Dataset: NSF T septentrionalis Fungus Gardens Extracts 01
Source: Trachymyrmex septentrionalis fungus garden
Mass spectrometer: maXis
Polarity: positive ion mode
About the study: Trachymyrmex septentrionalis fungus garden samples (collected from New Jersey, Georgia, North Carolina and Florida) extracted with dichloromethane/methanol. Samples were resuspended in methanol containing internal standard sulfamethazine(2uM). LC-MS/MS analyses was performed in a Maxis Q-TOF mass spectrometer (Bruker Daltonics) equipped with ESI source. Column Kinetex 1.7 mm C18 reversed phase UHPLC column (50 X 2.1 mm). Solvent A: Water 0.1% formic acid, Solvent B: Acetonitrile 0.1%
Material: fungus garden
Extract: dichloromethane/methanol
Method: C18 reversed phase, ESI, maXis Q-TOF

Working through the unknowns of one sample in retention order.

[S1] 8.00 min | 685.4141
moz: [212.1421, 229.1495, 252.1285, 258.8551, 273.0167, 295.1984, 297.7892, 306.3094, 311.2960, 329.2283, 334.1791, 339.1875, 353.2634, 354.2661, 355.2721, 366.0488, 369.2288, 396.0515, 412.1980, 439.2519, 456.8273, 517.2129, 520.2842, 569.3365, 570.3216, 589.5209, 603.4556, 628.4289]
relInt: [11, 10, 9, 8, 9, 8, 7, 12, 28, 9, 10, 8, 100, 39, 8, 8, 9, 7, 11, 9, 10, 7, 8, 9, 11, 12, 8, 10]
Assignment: Ion formula probably C36H61O12+. This scan alone may not settle the call. Some main peaks are unassigned, so the spectrum may be mixed.

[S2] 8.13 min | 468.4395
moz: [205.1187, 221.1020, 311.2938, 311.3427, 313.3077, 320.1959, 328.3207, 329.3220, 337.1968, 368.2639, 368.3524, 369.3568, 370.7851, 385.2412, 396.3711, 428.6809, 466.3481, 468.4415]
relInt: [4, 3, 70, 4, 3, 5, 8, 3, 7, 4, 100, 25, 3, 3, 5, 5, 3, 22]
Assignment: Tentatively CCCCCCCCCCCCCCCCCC(=O)OCCN1C(C)(C)CC(O)CC1(C)C or a related isomer (C29H57NO3, [M+H]+). This scan alone may not settle the call.
Ranked candidates for C29H57NO3 [M+H]+: CCCCCCCCCCCCCCCCCC(=O)OCCN1C(C)(C)CC(O)CC1(C)C 0.70; none of these 0.30
Peak formulas, by exact mass: 311.2938: C20H39O2+; 328.3207: C20H42NO2+; 368.3524: C23H46NO2+; 468.4415: C29H58NO3+ precursor

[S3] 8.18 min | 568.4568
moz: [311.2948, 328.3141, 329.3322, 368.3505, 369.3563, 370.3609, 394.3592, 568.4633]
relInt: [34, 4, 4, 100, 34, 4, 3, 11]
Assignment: Ion formula probably C33H62NO6+. This scan alone may not settle the call.
Peak formulas, by exact mass: 311.2948: C20H39O2+; 368.3505: C23H46NO2+; 568.4633: C33H62NO6+ precursor

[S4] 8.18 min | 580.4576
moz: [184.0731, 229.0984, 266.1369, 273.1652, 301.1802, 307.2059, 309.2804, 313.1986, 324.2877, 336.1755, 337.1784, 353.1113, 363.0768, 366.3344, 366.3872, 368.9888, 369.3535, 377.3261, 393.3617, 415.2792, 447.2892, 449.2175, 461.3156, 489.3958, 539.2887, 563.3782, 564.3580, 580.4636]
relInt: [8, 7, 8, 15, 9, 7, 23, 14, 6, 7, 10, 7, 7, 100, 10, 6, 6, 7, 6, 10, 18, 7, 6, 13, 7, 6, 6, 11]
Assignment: Ion formula probably C34H62NO6+.

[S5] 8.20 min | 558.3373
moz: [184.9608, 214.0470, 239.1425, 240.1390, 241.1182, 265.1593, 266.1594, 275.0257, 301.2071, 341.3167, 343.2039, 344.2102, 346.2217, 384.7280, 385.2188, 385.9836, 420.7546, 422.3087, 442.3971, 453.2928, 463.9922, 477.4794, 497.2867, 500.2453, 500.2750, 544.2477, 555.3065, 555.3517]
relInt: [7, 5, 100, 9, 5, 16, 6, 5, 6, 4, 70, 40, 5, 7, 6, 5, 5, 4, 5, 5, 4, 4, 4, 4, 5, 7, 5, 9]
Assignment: Ion formula probably C39H44NO2+.
Peak formulas, by exact mass: 239.1425: C17H19O+; 240.1390: C16H18NO+; 265.1593: C19H21O+; 343.2039: C25H27O+

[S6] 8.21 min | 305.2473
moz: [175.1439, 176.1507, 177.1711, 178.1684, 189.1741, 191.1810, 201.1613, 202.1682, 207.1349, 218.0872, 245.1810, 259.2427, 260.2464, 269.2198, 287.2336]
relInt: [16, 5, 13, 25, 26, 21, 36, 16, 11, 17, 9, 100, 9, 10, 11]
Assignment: Ion formula probably C20H33O2+. Some main peaks are unassigned, so the spectrum may be mixed.

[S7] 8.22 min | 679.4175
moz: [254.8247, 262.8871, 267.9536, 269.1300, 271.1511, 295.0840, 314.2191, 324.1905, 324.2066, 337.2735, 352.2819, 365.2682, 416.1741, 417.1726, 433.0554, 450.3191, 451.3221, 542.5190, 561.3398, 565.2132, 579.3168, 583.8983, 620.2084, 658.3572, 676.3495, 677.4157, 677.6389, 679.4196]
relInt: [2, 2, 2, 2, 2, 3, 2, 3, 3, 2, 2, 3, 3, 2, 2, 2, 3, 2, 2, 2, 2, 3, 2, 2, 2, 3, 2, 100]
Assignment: The ion is C39H60NaO8+. This ion alone may not settle the call.

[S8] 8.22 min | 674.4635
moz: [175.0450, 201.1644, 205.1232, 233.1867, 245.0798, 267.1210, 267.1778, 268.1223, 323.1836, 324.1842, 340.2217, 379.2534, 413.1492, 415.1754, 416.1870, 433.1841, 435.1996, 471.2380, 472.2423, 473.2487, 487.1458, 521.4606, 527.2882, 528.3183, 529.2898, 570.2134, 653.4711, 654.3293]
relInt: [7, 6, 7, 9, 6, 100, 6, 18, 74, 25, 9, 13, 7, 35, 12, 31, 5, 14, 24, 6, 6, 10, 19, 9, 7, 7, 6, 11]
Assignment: Ion formula probably C39H64NO8+. This scan alone may not settle the call.

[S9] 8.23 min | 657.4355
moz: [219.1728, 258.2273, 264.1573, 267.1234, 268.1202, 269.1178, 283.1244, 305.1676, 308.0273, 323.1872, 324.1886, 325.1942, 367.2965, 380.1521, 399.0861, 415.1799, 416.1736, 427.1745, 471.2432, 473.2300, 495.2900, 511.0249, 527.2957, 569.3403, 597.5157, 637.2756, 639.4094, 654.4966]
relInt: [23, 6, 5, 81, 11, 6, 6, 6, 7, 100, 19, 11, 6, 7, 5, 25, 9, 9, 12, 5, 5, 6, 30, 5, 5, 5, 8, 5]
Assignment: Ion formula probably C39H61O8+. This scan alone may not settle the call.

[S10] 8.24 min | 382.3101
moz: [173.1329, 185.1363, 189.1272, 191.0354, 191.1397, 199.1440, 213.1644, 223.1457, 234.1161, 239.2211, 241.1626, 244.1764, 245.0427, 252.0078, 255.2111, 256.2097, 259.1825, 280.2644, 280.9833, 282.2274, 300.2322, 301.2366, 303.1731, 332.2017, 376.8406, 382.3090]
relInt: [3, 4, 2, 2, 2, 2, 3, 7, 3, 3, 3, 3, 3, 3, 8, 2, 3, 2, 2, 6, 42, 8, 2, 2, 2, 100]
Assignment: Ion formula probably C26H40NO+. This scan alone may not settle the call.
Ranked candidates for C26H39NO [M+H]+: C=C1CC23CCC4C(C)(C(=O)NC5CCCCC5)CCCC4(C)C2=CCC1C3 0.12; none of these 0.88
Peak formulas, by exact mass: 173.1329: C13H17+; 189.1272: C13H17O+; 213.1644: C16H21+; 255.2111: C19H27+; 280.2644: C18H34NO+; 300.2322: C20H30NO+ (C6H10 lost); 382.3090: C26H40NO+ precursor

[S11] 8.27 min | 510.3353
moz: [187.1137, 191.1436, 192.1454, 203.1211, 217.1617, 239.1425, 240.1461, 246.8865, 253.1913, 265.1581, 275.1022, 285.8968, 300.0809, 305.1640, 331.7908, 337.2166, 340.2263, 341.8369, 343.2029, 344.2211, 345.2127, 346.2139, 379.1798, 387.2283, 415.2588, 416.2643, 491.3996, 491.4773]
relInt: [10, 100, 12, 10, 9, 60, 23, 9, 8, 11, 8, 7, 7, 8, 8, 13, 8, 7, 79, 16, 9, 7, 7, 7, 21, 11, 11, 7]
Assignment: C35H44NO2+; most likely C35H40O2 as [M+NH4]+. No structure assigned. This scan alone may not settle the call.
Peak formulas, by exact mass: 191.1436: C13H19O+; 239.1425: C17H19O+; 265.1581: C19H21O+; 337.2166: C23H29O2+; 340.2263: C22H30NO2+

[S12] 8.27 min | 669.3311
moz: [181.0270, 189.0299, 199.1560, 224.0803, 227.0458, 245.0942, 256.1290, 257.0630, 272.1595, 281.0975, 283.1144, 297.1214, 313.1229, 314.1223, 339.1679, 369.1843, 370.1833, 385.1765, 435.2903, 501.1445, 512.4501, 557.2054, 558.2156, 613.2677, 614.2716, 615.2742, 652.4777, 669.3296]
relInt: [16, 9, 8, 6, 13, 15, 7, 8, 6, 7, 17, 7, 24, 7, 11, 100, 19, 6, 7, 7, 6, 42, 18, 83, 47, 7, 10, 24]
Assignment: Ion formula probably C34H55O9P2+. This ion alone may not settle the call.
Peak formulas, by exact mass: 227.0458: C10H12O4P+; 245.0942: C11H18O4P+; 313.1229: C22H17O2+; 370.1833: C19H32O3P2+•; 385.1765: C19H30O6P+; 435.2903: C29H39O3+; 501.1445: C22H31O9P2+; 557.2054: C26H39O9P2+; 558.2156: C26H40O9P2+•; 613.2677: C30H47O9P2+ (C4H8 lost); 669.3296: C34H55O9P2+ precursor

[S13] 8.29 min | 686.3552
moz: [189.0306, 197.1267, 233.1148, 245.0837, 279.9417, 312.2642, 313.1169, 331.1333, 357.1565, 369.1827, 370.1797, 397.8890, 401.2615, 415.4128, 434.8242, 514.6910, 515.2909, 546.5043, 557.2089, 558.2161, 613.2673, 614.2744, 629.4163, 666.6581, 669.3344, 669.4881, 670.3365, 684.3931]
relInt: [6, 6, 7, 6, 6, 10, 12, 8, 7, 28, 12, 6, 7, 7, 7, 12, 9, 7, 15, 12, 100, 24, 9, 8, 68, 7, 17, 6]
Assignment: C34H58NO9P2+; most likely C34H54O9P2 as [M+NH4]+. No structure assigned. This scan alone may not settle the call.
Peak formulas, by exact mass: 189.0306: C7H10O4P+; 279.9417: C6H4NO8P2+; 331.1333: C22H19O3+; 370.1797: C25H24NO2+; 558.2161: C26H40O9P2+•; 613.2673: C30H47O9P2+ (C4H11N lost); 614.2744: C30H48O9P2+•

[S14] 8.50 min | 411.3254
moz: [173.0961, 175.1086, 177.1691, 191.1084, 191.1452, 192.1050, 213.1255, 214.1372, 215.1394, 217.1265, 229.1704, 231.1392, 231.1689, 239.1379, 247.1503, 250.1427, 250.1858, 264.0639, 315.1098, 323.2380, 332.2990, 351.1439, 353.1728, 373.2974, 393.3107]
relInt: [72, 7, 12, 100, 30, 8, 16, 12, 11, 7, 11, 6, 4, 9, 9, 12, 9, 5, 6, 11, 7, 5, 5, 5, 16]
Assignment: The ion is C28H43O2+.

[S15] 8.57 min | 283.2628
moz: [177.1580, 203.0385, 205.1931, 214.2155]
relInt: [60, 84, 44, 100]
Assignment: Ion formula probably C18H35O2+.

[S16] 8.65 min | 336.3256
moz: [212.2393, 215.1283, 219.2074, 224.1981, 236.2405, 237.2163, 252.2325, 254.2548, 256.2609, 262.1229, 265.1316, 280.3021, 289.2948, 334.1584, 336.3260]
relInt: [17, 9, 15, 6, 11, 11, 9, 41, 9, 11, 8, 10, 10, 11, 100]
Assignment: The ion is C22H42NO+. This scan alone may not settle the call.

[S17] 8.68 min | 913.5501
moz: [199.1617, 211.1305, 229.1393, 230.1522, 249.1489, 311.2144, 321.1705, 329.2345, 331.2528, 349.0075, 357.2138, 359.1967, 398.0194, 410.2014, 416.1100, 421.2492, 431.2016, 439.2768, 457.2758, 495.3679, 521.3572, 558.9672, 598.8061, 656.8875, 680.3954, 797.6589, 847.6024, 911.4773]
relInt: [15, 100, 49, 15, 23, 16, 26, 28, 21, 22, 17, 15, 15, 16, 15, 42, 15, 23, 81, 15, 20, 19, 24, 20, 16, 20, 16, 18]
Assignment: Ion formula probably C48H81O16+. This scan alone may not settle the call. Some main peaks are unassigned, so the spectrum may be mixed.

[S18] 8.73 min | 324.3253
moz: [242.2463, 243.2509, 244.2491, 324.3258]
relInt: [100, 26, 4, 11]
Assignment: The ion is C21H42NO+. This scan alone may not settle the call.

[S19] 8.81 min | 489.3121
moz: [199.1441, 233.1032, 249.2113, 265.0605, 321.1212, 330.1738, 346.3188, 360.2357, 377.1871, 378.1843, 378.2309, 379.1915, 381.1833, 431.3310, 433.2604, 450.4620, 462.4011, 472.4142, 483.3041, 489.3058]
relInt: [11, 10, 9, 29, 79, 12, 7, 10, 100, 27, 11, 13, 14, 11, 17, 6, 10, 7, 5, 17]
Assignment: Ion formula probably C29H46O4P+. This scan alone may not settle the call. Some main peaks are unassigned, so the spectrum may be mixed.
